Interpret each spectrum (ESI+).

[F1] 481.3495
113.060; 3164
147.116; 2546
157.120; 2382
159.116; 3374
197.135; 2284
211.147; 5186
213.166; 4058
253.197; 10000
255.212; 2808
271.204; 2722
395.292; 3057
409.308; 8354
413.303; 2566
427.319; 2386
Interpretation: [M+H]+ of C28H48O6; a weak lead is COC(=O)C(C)CCC(O)C(C)C1CCC2C3C(O)CC4CC(O)CCC4(C)C3CC(O)C12C or something close to it. (p = 0.51). Eluted at 307 s.
Annotated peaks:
m/z 113.060 C6H9O2+
m/z 147.116 C11H15+
m/z 159.116 C12H15+
m/z 211.147 C16H19+
m/z 253.197 C19H25+
m/z 255.212 C19H27+
m/z 395.292 C27H39O2+
m/z 409.308 C28H41O2+
m/z 413.303 C27H41O3+
m/z 427.319 C28H43O3+
Ranked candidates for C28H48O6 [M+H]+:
0.28 COC(=O)C(C)CCC(O)C(C)C1CCC2C3C(O)CC4CC(O)CCC4(C)C3CC(O)C12C
0.05 CC(CCC(C)(O)C(C)C(=O)O)C1CCC2C3C(O)CC4CC(O)CCC4(C)C3CC(O)C12C
0.67 not listed

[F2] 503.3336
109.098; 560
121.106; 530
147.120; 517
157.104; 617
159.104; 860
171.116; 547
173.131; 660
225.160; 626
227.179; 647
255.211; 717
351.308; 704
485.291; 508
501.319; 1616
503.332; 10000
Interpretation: Best ion formula, uncertain: C28H48NaO6+. Eluted at 308 s.

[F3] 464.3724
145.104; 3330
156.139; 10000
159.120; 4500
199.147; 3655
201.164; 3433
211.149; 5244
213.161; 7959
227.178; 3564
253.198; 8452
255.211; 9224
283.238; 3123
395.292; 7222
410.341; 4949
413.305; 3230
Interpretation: Best ion formula, uncertain: C28H50NO4+. Likely class: Steroids and steroid derivatives. (p = 0.85). Eluted at 310 s.
Annotated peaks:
m/z 156.139 C9H18NO+
m/z 199.147 C15H19+
m/z 201.164 C15H21+
m/z 211.149 C16H19+
m/z 213.161 C16H21+
m/z 227.178 C17H23+
m/z 255.211 C19H27+
m/z 410.341 C28H44NO+

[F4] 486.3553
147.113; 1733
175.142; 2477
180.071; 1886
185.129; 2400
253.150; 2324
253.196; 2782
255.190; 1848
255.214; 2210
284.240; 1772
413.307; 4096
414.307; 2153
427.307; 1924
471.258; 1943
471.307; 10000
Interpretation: Best ion formula, uncertain: C27H50NO6+. What was isolated is the M+2 isotope of that ion. Eluted at 311 s.

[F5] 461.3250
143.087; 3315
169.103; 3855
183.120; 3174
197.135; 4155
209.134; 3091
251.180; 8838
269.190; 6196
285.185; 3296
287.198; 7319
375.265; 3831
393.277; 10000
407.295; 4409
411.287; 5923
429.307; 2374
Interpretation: Best ion formula, uncertain: C28H45O5+. (p = 0.66). Eluted at 319 s.
Annotated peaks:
m/z 143.087 C11H11+
m/z 251.180 C19H23+
m/z 269.190 C19H25O+
m/z 285.185 C19H25O2+
m/z 287.198 C19H27O2+
m/z 375.265 C27H35O+
m/z 393.277 C27H37O2+
m/z 407.295 C28H39O2+
m/z 411.287 C27H39O3+

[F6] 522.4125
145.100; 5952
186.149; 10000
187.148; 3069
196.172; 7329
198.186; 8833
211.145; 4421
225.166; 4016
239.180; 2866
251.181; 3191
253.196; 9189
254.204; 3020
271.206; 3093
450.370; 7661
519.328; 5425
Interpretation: Candidate ion formulas, none certain: C31H56NO5+ 0.56. Under C31H56NO5+: fragment formulas: 271.206 C19H27O+, 253.196 C19H25+, 251.181 C19H23+, 239.180 C18H23+, 198.186 C12H24NO+, 187.148 C14H19+, 186.149 C10H20NO2+, 145.100 C11H13+. Eluted at 322 s.

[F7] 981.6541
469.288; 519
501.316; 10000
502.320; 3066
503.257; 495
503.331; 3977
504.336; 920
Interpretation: A weak lead: LPC O-16:1, C24H50NO6P, [2M+Na]+. This ion alone may not settle the call. (p = 0.52). Eluted at 330 s.

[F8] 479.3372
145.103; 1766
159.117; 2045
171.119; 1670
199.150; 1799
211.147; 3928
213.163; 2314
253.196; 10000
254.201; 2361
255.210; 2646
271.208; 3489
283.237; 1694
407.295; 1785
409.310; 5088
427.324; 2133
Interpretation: Fragments with one fitting formula: 159.117 C12H15+. Eluted at 332 s.

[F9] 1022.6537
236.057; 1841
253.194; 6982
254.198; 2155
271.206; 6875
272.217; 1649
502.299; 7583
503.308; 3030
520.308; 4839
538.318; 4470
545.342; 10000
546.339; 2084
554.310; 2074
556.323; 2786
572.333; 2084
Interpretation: Best ion formula, uncertain: C52H98NO14P2+. This ion alone may not settle the call. (p = 0.59). Eluted at 348 s.
Annotated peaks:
m/z 271.206 C19H27O+
m/z 572.333 C29H51NO8P+

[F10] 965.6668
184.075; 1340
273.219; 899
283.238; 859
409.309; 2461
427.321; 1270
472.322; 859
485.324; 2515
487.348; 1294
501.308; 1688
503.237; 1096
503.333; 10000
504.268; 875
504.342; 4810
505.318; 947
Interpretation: Best ion formula, uncertain: C56H94NaO11+. This ion alone may not settle the call. (p = 0.86). Eluted at 358 s.

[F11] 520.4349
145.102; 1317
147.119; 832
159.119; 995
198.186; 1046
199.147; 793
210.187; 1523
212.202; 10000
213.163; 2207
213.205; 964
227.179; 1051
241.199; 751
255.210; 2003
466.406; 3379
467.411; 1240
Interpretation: [M+H]+ of C32H57NO4; best candidate, uncertain: CCCCCCCCNC(=O)CCC(C)C1CCC2C3C(O)CC4CC(O)CCC4(C)C3CC(O)C12C. (p = 0.50). Eluted at 365 s.
Annotated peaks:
m/z 145.102 C11H13+
m/z 198.186 C12H24NO+
m/z 199.147 C15H19+
m/z 210.187 C13H24NO+
m/z 212.202 C13H26NO+
m/z 213.163 C16H21+
m/z 227.179 C17H23+
m/z 255.210 C19H27+
m/z 466.406 C32H52NO+
Ranked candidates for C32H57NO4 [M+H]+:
0.50 CCCCCCCCNC(=O)CCC(C)C1CCC2C3C(O)CC4CC(O)CCC4(C)C3CC(O)C12C
0.50 not listed

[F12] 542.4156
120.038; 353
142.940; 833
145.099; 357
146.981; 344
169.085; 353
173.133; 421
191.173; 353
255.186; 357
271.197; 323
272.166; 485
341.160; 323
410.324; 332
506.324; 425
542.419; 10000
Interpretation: Best ion formula, uncertain: C32H57NNaO4+. This ion alone may not settle the call. Eluted at 366 s.

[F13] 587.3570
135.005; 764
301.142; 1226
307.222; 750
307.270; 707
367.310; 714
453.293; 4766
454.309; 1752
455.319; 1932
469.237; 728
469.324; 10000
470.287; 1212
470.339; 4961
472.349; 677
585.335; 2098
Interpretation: Losses from the precursor: C5H8O4 to 455.319. Eluted at 390 s.

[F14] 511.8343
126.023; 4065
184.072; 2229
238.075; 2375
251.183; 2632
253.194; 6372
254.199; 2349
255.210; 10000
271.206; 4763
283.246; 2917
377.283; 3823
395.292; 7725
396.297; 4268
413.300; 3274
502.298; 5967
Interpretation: Not annotated. Eluted at 394 s.

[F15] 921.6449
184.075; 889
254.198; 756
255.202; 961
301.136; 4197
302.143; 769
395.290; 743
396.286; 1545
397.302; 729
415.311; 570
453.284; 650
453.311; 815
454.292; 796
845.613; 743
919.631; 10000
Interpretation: Best ion formula, uncertain: C56H89O10+. This ion alone may not settle the call. Eluted at 420 s.

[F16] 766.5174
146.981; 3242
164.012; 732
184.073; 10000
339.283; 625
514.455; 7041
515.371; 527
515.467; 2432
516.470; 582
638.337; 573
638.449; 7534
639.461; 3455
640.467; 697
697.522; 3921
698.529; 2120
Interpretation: Best ion formula, uncertain: C39H77NO11P+. This ion alone may not settle the call. (p = 0.50). Eluted at 477 s.
Annotated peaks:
m/z 184.073 C5H15NO4P+
m/z 515.371 C25H56O8P+
m/z 515.467 C31H63O5+

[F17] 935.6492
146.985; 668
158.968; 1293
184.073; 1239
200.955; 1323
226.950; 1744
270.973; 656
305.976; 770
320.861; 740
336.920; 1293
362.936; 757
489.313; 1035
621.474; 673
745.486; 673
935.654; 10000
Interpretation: Best ion formula, uncertain: C52H92N2O10P+. (p = 0.58). Eluted at 512 s.
Annotated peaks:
m/z 146.985 C4H4O4P+
m/z 158.968 CH4O7P+
m/z 184.073 C5H15NO4P+
m/z 935.654 C52H92N2O10P+ (precursor)

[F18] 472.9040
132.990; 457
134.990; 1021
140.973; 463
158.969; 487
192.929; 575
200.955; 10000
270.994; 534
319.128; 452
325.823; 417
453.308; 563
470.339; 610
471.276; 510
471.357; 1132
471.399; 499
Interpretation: Reads as inorganic or metal-containing ion. This scan alone may not settle the call. (p = 0.73). Eluted at 555 s.

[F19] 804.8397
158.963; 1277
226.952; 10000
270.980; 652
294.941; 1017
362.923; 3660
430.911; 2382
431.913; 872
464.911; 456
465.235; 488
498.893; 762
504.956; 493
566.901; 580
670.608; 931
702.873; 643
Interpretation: Probably not a sample metabolite as such: salt cluster ion, C11H9O19F6Na9K+. This scan alone may not settle the call. (p = 0.67). Eluted at 701 s.

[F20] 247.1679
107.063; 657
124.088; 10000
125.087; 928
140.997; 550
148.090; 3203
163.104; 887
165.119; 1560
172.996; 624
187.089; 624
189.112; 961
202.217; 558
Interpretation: Best ion formula, uncertain: C12H19N6+. This scan alone may not settle the call. (p = 0.90). Eluted at 732 s.
Annotated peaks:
m/z 124.088 C6H10N3+
m/z 189.112 C10H13N4+

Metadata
Source given for the study: animalia
Mass spectrometer: maXis
Preparation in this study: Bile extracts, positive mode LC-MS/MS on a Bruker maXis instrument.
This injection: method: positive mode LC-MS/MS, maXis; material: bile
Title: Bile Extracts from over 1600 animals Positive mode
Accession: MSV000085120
